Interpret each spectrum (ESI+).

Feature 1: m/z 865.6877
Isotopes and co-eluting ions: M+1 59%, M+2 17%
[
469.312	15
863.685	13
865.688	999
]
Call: Tentatively CCCCCCCCCCCCCCCCCC(=O)OCC1OC(OC2CCC3(C)C(=CCC4C3CCC3(C)C(C(C)CCC(CC)C(C)C)CCC43)C2)C(O)C(O)C1O or a related isomer (C53H94O7, [M+Na]+). Observed at 1477 s. Collision energy 25.
Chance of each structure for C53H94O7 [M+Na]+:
- 19% CCCCCCCCCCCCCCCCCC(=O)OCC1OC(OC2CCC3(C)C(=CCC4C3CCC3(C)C(C(C)CCC(CC)C(C)C)CCC43)C2)C(O)C(O)C1O
- 81% not listed

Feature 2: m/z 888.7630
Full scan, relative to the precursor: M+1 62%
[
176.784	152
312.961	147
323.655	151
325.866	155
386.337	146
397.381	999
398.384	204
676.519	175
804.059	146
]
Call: [M+NH4]+ of C55H98O7; probably CCCCCCCCCCCCCCCCCCCC(=O)OCC1OC(OC2CCC3(C)C(=CCC4C3CCC3(C)C(C(C)CCC(CC)C(C)C)CCC43)C2)C(O)C(O)C1O or a near isomer. Observed at 1478 s. Collision energy 25.
Chance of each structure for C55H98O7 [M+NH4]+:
- 44% CCCCCCCCCCCCCCCCCCCC(=O)OCC1OC(OC2CCC3(C)C(=CCC4C3CCC3(C)C(C(C)CCC(CC)C(C)C)CCC43)C2)C(O)C(O)C1O
- 15% CCCCCCCCCCCCCCCCCCCC(=O)OC1C(CO)OC(OC2CCC3(C)C(=CCC4C3CCC3(C)C(C(C)CCC(CC)C(C)C)CCC43)C2)C(O)C1O
- 41% not listed

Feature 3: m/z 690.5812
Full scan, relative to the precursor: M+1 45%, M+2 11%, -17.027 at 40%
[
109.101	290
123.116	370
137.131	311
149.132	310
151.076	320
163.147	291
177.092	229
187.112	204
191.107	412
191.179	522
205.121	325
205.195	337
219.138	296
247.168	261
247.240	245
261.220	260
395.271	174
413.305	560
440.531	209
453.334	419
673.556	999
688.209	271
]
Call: Main product ions: 453.334 C30H45O3+, 191.179 C14H23+, 123.116 C9H15+. Likely formula C46H72O3 ([M+NH4]+, ion C46H76NO3+). Observed at 1485 s. Collision energy 25.

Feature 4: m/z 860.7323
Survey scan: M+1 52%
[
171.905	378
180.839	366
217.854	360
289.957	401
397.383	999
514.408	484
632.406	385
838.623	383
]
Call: Tentative composition C53H98NO7+. Much of the strong signal is not assigned to this ion. Observed at 1494 s. Collision energy 25.

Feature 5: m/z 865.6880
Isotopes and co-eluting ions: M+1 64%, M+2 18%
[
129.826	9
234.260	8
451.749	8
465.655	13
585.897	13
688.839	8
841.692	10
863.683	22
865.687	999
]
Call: Tentative composition C53H94NaO7+. Another ion of the same compound would help confirm this. Observed at 1488 s. Collision energy 25.

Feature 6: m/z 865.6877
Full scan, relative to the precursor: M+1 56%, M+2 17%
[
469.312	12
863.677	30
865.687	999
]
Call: Composition C53H94NaO7+; not identified further. Another ion of the same compound would help confirm this. Observed at 1467 s. Collision energy 25.

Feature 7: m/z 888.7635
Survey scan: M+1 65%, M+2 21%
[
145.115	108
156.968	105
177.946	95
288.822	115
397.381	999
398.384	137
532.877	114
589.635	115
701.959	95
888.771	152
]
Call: Tentatively CCCCCCCCCCCCCCCCCCCC(=O)OCC1OC(OC2CCC3(C)C(=CCC4C3CCC3(C)C(C(C)CCC(CC)C(C)C)CCC43)C2)C(O)C(O)C1O or a related isomer (C55H98O7, [M+NH4]+). Observed at 1474 s. Collision energy 25.
Chance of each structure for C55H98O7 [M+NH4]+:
- 51% CCCCCCCCCCCCCCCCCCCC(=O)OCC1OC(OC2CCC3(C)C(=CCC4C3CCC3(C)C(C(C)CCC(CC)C(C)C)CCC43)C2)C(O)C(O)C1O
- 24% CCCCCCCCCCCCCCCCCCCC(=O)OC1C(CO)OC(OC2CCC3(C)C(=CCC4C3CCC3(C)C(C(C)CCC(CC)C(C)C)CCC43)C2)C(O)C1O
- 25% not listed

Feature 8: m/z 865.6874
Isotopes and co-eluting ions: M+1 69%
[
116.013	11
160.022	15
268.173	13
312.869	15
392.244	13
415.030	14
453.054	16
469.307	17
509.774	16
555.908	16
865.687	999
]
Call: Tentative composition C53H94NaO7+. Another ion of the same compound would help confirm this. Observed at 1492 s. Collision energy 25.

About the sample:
Organism or sample type: Hevea pauciflora
Instrument: Thermo LTQ XL
Study design: Latex lipidomes of six Hevea species and varieties were compared to find lipid differences that may underlie latex properties. H. brasiliensis was compared with related Hevea species, using three biological replicates per sample.
Method: positive mode, reversed phase C18
Material: latex
Run details: sample source: Latex; species: H. pauciflora; chromatography: Reversed phase; CERI L-column3 C18 Metal-Free column (100 x 2mm, 2µm)
Data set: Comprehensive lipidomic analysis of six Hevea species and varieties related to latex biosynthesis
